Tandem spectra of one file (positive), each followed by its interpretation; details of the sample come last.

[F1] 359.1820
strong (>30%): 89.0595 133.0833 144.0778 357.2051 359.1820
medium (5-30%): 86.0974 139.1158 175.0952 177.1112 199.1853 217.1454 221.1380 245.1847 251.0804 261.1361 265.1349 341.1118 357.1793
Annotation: Best ion formula, uncertain: C16H27N2O7+. The call may need more than this one scan. Elutes at 2.2 min.

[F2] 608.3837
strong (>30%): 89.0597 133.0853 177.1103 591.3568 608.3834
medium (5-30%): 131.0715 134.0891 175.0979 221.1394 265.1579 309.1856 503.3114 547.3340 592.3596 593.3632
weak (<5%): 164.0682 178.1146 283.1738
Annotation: Likely HO-PEG13-OH, OCCOCCOCCOCCOCCOCCOCCOCCOCCOCCOCCOCCOCCO (C26H54O14, [M+NH4]+). Likely class: Organooxygen compounds. (p = 0.84). Elutes at 1.3 min.
Chance of each structure for C26H54O14 [M+NH4]+: HO-PEG13-OH, OCCOCCOCCOCCOCCOCCOCCOCCOCCOCCOCCOCCOCCO 84%; none of these 16%
Peak assignments: 89.0597: C4H9O2+ (*CCOCCO); 133.0853: C6H13O3+ (*CCOCCOCCO); 265.1579: C19H21O+; 283.1738: C12H27O7+ (*OCCOCCOCCOCCOCCOCCO); 309.1856: C21H25O2+; 591.3568: C26H55O14+ (NH3 lost); 608.3834: C26H58NO14+ (precursor)

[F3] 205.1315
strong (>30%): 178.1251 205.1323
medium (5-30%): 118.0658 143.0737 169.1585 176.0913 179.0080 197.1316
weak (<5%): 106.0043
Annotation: Ion formula C10H18N2NaO+; adduct and structure open. A better scan would help confirm this. Elutes at 1.2 min.

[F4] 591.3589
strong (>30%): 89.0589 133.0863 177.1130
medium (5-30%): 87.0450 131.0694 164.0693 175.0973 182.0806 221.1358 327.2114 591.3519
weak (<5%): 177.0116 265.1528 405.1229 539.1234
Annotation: Likely HO-PEG13-OH, OCCOCCOCCOCCOCCOCCOCCOCCOCCOCCOCCOCCOCCO (C26H54O14, [M+H]+). Likely class: Organooxygen compounds. A better scan would help confirm this. (p = 0.87). Elutes at 1.4 min.
Chance of each structure for C26H54O14 [M+H]+: HO-PEG13-OH, OCCOCCOCCOCCOCCOCCOCCOCCOCCOCCOCCOCCOCCO 87%; none of these 13%
Peak assignments: 89.0589: C4H9O2+ (*CCOCCO); 131.0694: C6H11O3+; 133.0863: C6H13O3+ (*CCOCCOCCO); 591.3519: C26H55O14+ (precursor)

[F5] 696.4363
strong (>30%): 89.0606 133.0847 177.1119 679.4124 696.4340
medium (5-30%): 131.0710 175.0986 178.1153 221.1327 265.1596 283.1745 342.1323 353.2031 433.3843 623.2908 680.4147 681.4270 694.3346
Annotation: Tentatively HO-PEG15-OH, OCCOCCOCCOCCOCCOCCOCCOCCOCCOCCOCCOCCOCCOCCOCCO or a related isomer (C30H62O16, [M+NH4]+). A better scan would help confirm this. (p = 0.69). Elutes at 2.2 min.
Chance of each structure for C30H62O16 [M+NH4]+: HO-PEG15-OH, OCCOCCOCCOCCOCCOCCOCCOCCOCCOCCOCCOCCOCCOCCOCCO 31%; none of these 69%
Peak assignments: 131.0710: C6H11O3+; 177.1119: C8H17O4+; 221.1327: C17H17+; 283.1745: C12H27O7+; 342.1323: C19H20NO5+; 679.4124: C30H63O16+ (NH3 lost); 696.4340: C30H66NO16+ (precursor)

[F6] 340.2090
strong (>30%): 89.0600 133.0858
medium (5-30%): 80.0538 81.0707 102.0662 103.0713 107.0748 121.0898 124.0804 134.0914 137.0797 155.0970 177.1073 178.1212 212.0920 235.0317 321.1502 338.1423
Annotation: Low-mass fragments fit 133.0858 C6H13O3+, 102.0662 C3H8N3O+, 89.0600 C4H9O2+. Often a marker: 133.0858 (polyethylene glycol unit), 89.0600 (polyethylene glycol unit); isomers are possible. No confident formula. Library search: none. Elutes at 2.2 min.

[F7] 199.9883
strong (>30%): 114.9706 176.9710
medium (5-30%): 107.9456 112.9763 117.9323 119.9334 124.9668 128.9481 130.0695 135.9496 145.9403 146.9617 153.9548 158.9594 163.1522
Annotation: Likely inorganic or metal-containing ion. (p = 0.80). Elutes at 1.6 min.

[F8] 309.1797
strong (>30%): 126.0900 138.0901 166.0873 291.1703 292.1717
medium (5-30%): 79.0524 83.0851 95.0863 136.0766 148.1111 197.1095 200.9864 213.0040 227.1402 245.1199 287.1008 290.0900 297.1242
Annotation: Ion formula C16H25N2O4+; adduct and structure open. A better scan would help confirm this. Elutes at 2.2 min.

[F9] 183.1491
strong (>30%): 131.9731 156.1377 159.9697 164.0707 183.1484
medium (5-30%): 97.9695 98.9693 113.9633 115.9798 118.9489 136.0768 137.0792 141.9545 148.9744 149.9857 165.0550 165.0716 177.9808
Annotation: Best ion formula, uncertain: C10H19N2O+. Some main peaks are unassigned, so the spectrum may be mixed. Elutes at 1.7 min.

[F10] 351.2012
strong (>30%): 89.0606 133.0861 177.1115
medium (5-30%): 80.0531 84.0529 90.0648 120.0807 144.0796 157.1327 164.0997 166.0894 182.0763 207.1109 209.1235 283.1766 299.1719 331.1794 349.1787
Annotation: Low-mass fragments fit 133.0861 C6H13O3+, 120.0807 C8H10N+. Often a marker: 133.0861 (polyethylene glycol unit); isomers are possible. No confident formula. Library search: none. Elutes at 2.2 min.

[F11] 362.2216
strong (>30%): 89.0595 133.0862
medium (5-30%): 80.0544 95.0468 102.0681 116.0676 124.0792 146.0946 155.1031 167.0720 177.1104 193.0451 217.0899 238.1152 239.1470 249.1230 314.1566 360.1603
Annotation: Low-mass fragments fit 133.0862 C6H13O3+, 89.0595 C4H9O2+. Often a marker: 133.0862 (polyethylene glycol unit), 89.0595 (polyethylene glycol unit); isomers are possible. No confident formula. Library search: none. Elutes at 2.3 min.

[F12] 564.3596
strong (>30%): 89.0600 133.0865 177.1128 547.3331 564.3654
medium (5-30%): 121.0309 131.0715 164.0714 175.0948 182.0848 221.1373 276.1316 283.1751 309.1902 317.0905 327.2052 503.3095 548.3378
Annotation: Likely dodecaethylene glycol, OCCOCCOCCOCCOCCOCCOCCOCCOCCOCCOCCOCCO (C24H50O13, [M+NH4]+). A better scan would help confirm this. (p = 0.77). Elutes at 1.0 min.
Chance of each structure for C24H50O13 [M+NH4]+: dodecaethylene glycol, OCCOCCOCCOCCOCCOCCOCCOCCOCCOCCOCCOCCO 77%; none of these 23%
Peak assignments: 89.0600: C4H9O2+ (*CCOCCO); 133.0865: C6H13O3+ (*CCOCCOCCO); 164.0714: C9H10NO2+; 177.1128: C8H17O4+ (*CCOCCOCCOCCO); 221.1373: C10H21O5+ (*CCOCCOCCOCCOCCO); 283.1751: C12H27O7+ (*OCCOCCOCCOCCOCCOCCO); 309.1902: C14H29O7+ (*CCOCCOCCOCCOCCOCCOCCO); 547.3331: C24H51O13+ (NH3 lost)

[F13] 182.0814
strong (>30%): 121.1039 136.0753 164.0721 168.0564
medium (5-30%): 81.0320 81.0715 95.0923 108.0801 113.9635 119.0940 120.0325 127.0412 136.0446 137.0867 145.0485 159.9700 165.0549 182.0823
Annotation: Ion C9H12NO3+, likely [M+H]+ of C9H11NO3; structure open. Some main peaks are unassigned, so the spectrum may be mixed. Elutes at 1.0 min.

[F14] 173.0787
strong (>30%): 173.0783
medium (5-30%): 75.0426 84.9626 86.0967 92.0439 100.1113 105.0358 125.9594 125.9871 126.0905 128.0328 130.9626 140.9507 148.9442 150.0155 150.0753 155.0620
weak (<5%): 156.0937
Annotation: No confident formula. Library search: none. Elutes at 1.1 min.

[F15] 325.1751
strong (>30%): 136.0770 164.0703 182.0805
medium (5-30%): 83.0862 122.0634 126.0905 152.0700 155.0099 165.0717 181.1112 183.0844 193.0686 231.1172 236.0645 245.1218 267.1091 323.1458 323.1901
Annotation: Best ion formula, uncertain: C16H25N2O5+. A better scan would help confirm this. (p = 0.81). Elutes at 1.2 min.
Peak assignments: 83.0862: C6H11+; 126.0905: C7H12NO+; 152.0700: C8H10NO2+; 164.0703: C9H10NO2+; 182.0805: C9H12NO3+

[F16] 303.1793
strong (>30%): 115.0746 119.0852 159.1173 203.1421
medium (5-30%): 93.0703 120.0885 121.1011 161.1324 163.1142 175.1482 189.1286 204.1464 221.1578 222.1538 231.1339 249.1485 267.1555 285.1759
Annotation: Ion C15H27O6+, likely [M+H]+ of C15H26O6; structure open. (p = 0.72). Elutes at 1.9 min.
Peak assignments: 93.0703: C7H9+; 115.0746: C6H11O2+; 119.0852: C9H11+; 121.1011: C9H13+; 159.1173: C12H15+; 161.1324: C12H17+; 175.1482: C13H19+; 203.1421: C14H19O+; 249.1485: C15H21O3+ (3 H2O lost)

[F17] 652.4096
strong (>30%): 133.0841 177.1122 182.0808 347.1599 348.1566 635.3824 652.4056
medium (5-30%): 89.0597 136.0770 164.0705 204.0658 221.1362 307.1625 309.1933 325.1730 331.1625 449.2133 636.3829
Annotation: Neutral losses: NH3 to 635.3824. Low-mass fragments fit 89.0597 C4H9O2+. Often a marker: 89.0597 (polyethylene glycol unit); isomers are possible. No confident formula. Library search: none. Elutes at 1.9 min.

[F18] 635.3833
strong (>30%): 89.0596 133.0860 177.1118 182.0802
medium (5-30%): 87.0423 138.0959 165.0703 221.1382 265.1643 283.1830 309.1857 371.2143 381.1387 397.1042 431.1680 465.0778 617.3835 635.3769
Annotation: Low-mass fragments fit 165.0703 C13H9+, 133.0860 C6H13O3+, 89.0596 C4H9O2+. Often a marker: 133.0860 (polyethylene glycol unit), 89.0596 (polyethylene glycol unit); isomers are possible. No confident formula. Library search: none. Elutes at 1.9 min.

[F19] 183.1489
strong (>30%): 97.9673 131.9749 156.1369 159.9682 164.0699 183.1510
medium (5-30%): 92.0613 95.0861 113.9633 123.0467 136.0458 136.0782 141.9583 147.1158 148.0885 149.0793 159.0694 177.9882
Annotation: Ion formula C10H19N2O+; adduct and structure open. A better scan would help confirm this. Some main peaks are unassigned, so the spectrum may be mixed. Elutes at 1.1 min.

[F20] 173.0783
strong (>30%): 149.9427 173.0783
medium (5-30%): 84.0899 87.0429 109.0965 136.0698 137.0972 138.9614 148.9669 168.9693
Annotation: Ion formula C6H14NaO4+; adduct and structure open. This ion alone may not settle the call. Elutes at 2.0 min.

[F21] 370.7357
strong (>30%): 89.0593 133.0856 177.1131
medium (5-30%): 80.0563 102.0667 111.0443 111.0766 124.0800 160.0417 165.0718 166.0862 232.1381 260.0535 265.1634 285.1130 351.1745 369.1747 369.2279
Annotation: Low-mass fragments fit 133.0856 C6H13O3+, 111.0443 C6H7O2+, 89.0593 C4H9O2+. Often a marker: 133.0856 (polyethylene glycol unit), 89.0593 (polyethylene glycol unit); isomers are possible. No confident formula. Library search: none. Elutes at 2.3 min.

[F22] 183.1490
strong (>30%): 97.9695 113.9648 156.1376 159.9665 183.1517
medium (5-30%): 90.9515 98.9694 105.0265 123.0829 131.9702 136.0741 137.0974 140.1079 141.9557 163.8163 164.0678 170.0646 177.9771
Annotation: Ion C10H19N2O+, likely [M+H]+ of C10H18N2O; structure open. Some main peaks are unassigned, so the spectrum may be mixed. Elutes at 2.3 min.

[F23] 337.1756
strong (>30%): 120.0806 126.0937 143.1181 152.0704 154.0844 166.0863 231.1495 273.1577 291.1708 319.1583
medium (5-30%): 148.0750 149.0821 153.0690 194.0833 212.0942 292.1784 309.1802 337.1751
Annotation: Ion C17H25N2O5+, likely [M+H]+ of C17H24N2O5; structure open. (p = 0.80). Elutes at 2.3 min.
Peak assignments: 120.0806: C8H10N+; 143.1181: C7H15N2O+; 148.0750: C9H10NO+; 152.0704: C8H10NO2+; 153.0690: C12H9+; 166.0863: C9H12NO2+; 231.1495: C14H19N2O+; 291.1708: C16H23N2O3+ (CH2O2 lost); 292.1784: C16H24N2O3+•; 309.1802: C16H25N2O4+ (CO lost); 337.1751: C17H25N2O5+ (precursor)

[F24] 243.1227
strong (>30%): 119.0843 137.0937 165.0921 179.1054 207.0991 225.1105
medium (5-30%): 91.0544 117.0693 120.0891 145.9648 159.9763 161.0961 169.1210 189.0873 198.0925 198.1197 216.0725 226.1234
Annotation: Best ion formula, uncertain: C12H19O5+. Elutes at 1.0 min.

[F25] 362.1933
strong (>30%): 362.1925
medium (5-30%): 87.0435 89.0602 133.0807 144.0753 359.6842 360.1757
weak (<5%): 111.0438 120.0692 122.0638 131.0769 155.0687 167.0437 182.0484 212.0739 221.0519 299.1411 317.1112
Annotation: Low-mass fragments fit 111.0438 C6H7O2+, 89.0602 C4H9O2+, 87.0435 C4H7O2+. Often a marker: 89.0602 (polyethylene glycol unit); isomers are possible. No confident formula. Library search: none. Elutes at 2.2 min.

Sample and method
Species: Homo sapiens
Mass spectrometer: maXis
Preparation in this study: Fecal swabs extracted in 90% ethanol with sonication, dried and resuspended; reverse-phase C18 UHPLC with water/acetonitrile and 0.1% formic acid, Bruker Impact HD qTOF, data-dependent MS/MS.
Material: feces (swab extract)
Extract: 90% ethanol
Title: AMG 500 09202016
Accession: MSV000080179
